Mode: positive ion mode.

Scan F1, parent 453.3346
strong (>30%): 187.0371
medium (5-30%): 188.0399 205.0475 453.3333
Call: Ion formula probably C28H46NaO3+. Estimated probability 0.58. Retention time: 10.7 min.
Fragment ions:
  187.0371: C9H8NaO3+
  453.3333: C28H46NaO3+ precursor
Structure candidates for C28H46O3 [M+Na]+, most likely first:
  Cc1c(O)cc2c(c1C=O)OC(C)(CCCC(C)CCCC(C)CCCC(C)C)CC2, p=0.11
  Cc1cc(O)c(C=O)c2c1OC(C)(CCCC(C)CCCC(C)CCCC(C)C)CC2, p=0.10
  CC(=O)c1c(O)ccc2c1OC(C)(CCCC(C)CCCC(C)CCCC(C)C)CC2, p=0.06
  CC(=O)c1cc2c(cc1O)OC(C)(CCCC(C)CCCC(C)CCCC(C)C)CC2, p=0.04
  not listed, p=0.69

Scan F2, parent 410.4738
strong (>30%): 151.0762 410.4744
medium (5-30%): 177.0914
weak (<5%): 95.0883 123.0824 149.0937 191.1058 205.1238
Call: Ion formula probably C28H60N+. A better scan would help confirm this. Retention time: 10.8 min.

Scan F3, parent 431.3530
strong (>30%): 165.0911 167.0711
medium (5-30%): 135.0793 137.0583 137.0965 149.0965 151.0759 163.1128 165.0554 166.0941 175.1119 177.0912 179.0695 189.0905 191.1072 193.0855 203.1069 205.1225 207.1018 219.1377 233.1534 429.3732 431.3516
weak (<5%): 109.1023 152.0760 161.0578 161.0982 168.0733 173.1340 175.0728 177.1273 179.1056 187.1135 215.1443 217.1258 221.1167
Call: Ion formula probably C28H47O3+. A better scan would help confirm this. Estimated probability 0.70. Retention time: 10.7 min.
Fragment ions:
  137.0965: C9H13O+
  149.0965: C10H13O+
  151.0759: C9H11O2+
  165.0554: C9H9O3+
  165.0911: C10H13O2+
  167.0711: C9H11O3+
  175.1119: C12H15O+
  177.0912: C11H13O2+
  179.0695: C10H11O3+
  189.0905: C12H13O2+
  191.1072: C12H15O2+
  193.0855: C11H13O3+
  203.1069: C13H15O2+
  205.1225: C13H17O2+
  207.1018: C12H15O3+
  219.1377: C14H19O2+
  221.1167: C13H17O3+
  233.1534: C15H21O2+
  431.3516: C28H47O3+ precursor
Structure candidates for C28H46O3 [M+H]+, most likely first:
  CC1=C(C)C2=C(CCC(C)(CCCC(C)CCCC(C)CCCC(C)C)O2)C(=O)C1=O, p=0.07
  CC(=CCC1=C(O)C(C)=C(C)C(=O)C1=O)CCCC(C)CCCC(C)CCCC(C)C, p=0.04
  Cc1c(O)cc2c(c1C)OC(C)(CCCC(C)CCCC(C)CCCC(C)C)CC2=O, p=0.03
  not listed, p=0.86

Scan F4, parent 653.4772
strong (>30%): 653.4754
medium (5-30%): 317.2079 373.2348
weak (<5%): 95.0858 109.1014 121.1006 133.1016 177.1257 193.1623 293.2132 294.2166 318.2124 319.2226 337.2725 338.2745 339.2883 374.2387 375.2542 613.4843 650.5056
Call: Ion formula probably C41H65O6+. A better scan would help confirm this. Retention time: 10.5 min.

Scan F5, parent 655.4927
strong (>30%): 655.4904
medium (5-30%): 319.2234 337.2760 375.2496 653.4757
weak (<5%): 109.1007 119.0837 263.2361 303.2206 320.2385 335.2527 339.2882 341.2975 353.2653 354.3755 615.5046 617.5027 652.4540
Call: Ion formula probably C39H68NaO6+. Retention time: 10.4 min.

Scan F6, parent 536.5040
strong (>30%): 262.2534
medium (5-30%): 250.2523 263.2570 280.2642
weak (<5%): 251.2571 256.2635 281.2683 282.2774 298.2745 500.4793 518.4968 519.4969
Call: Tentatively the lipid Cer 34:2;O2 (C34H65NO3, [M+H]+). Estimated probability 0.54. Retention time: 11.0 min.
Fragment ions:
  250.2523: C17H32N+
  262.2534: C18H32N+
  280.2642: C18H34NO+

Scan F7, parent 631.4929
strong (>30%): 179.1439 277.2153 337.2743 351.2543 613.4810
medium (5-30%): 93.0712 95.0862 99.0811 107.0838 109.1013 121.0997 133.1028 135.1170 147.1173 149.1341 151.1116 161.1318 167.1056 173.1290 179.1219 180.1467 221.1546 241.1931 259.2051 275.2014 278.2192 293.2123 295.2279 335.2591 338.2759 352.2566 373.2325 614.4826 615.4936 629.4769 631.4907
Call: C39H67O6+; most likely C39H66O6 as [M+H]+. No structure assigned. Estimated probability 0.89. Retention time: 10.5 min.
Fragment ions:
  95.0862: C7H11+
  99.0811: C6H11O+
  109.1013: C8H13+
  135.1170: C10H15+
  147.1173: C11H15+
  151.1116: C10H15O+
  161.1318: C12H17+
  179.1439: C12H19O+
  221.1546: C14H21O2+
  259.2051: C18H27O+
  275.2014: C18H27O2+
  277.2153: C18H29O2+
  293.2123: C18H29O3+
  295.2279: C18H31O3+
  335.2591: C21H35O3+
  337.2743: C21H37O3+
  351.2543: C21H35O4+
  613.4810: C39H65O5+
  631.4907: C39H67O6+ precursor

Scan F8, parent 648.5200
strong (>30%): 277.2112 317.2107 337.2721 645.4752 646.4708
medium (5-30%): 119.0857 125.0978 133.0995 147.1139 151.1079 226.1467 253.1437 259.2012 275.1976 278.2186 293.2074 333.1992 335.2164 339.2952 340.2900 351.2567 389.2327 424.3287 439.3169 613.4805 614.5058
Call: Ion formula probably C39H70NO6+. Another ion of the same compound would help confirm this. Some main peaks are unassigned, so the spectrum may be mixed. Retention time: 10.6 min.

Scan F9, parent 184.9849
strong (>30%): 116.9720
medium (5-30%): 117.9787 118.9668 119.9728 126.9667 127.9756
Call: Likely inorganic or metal-containing ion. Estimated probability 0.80. Retention time: 11.5 min.

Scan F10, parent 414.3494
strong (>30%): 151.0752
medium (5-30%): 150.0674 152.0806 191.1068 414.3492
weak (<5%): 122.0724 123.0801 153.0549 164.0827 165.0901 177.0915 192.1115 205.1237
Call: Ranked ion formulas (unconfirmed): C24H49NO2P+ (score 0.11, explains 74%). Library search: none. Retention time: 10.4 min.

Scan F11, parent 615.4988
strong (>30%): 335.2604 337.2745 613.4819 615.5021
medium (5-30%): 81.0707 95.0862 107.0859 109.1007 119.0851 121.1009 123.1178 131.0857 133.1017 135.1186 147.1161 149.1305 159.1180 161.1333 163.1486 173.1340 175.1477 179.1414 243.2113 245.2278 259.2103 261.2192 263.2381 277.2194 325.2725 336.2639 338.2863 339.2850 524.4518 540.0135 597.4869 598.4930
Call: C39H67O5+; most likely C39H66O5 as [M+H]+. No structure assigned. Retention time: 10.5 min.

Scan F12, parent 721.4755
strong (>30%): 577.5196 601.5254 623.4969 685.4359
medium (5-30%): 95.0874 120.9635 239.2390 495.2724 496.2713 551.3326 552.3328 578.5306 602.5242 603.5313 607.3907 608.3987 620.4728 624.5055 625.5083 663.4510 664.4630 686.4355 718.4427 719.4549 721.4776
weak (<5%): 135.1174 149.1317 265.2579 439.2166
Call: Ion formula probably C39H71NaO8P+. A better scan would help confirm this. Retention time: 11.7 min.

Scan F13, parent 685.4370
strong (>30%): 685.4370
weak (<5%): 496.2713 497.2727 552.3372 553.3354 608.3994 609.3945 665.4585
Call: Ion formula probably C42H63NaO4P+. Another ion of the same compound would help confirm this. Retention time: 11.8 min.

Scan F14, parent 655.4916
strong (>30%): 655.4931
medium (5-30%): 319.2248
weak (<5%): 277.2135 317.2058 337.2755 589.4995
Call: Ion formula probably C39H68NaO6+. Retention time: 10.8 min.
Fragment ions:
  277.2135: C16H30NaO2+
  319.2248: C18H32NaO3+
  337.2755: C21H37O3+
  655.4931: C39H68NaO6+ precursor

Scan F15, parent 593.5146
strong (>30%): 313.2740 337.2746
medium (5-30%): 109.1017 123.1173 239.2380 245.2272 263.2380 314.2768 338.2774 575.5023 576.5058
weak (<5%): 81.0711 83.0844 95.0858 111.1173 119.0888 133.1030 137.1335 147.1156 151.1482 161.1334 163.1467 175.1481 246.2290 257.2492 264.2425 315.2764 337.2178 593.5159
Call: Ion formula probably C37H69O5+. Retention time: 10.6 min.
Fragment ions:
  95.0858: C7H11+
  109.1017: C8H13+
  123.1173: C9H15+
  239.2380: C16H31O+
  245.2272: C18H29+
  263.2380: C18H31O+
  313.2740: C19H37O3+
  337.2746: C21H37O3+
  575.5023: C37H67O4+
  593.5159: C37H69O5+ precursor

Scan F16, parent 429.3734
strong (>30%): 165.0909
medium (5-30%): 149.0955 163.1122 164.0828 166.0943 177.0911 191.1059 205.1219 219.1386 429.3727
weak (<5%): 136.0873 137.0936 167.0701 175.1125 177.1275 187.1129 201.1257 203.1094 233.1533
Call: C29H49O2+; most likely C29H48O2 as [M+H]+. No structure assigned. Estimated probability 0.74. Retention time: 10.5 min.
Fragment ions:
  149.0955: C10H13O+
  163.1122: C11H15O+
  164.0828: C10H12O2+•
  165.0909: C10H13O2+
  177.0911: C11H13O2+
  191.1059: C12H15O2+
  205.1219: C13H17O2+
  219.1386: C14H19O2+
  233.1533: C15H21O2+
  429.3727: C29H49O2+ precursor
Structure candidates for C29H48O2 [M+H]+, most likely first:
  C=C(C)CCCC(C)CCCC(C)CCCC1(C)CCc2c(C)c(O)c(C)c(C)c2O1, p=0.30
  C=C(C)C(CCC(C)CCCC(C)C)CCC1(C)CCc2c(C)c(O)c(C)c(C)c2O1, p=0.03
  not listed, p=0.67

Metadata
Source given for the study: food metagenome
Instrument: maXis
Study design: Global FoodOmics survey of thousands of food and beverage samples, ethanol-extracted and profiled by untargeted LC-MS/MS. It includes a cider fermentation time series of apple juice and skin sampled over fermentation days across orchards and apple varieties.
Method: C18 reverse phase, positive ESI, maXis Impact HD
Extract: ethanol-water
Material: food
Title: GFOP - Food - Plate1-26;28
MassIVE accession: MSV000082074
